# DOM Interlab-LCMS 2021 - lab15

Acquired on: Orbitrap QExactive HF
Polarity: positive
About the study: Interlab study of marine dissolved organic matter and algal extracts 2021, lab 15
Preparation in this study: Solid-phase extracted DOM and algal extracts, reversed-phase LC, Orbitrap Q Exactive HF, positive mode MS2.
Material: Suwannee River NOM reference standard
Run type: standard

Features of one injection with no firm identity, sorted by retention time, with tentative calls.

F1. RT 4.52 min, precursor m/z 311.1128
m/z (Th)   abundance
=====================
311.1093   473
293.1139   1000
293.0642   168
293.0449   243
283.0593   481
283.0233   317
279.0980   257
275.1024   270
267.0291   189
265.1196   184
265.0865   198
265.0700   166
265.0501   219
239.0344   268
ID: Tentative composition C15H19O7+. This spectrum alone may not be enough to confirm it.

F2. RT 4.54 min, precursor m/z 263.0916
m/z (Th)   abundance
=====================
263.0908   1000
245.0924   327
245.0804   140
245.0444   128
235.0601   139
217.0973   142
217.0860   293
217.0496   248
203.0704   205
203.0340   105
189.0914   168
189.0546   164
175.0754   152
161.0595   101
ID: Neutral losses: CH2O2 to 217.0860, C2H6O to 217.0496, C2H4O2 to 203.0704, C2H2O3 to 189.0914.

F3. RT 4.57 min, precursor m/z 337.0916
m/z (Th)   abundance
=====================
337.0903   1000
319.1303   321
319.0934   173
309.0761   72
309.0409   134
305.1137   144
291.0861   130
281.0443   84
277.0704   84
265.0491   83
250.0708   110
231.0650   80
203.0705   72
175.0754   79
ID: Unassigned.
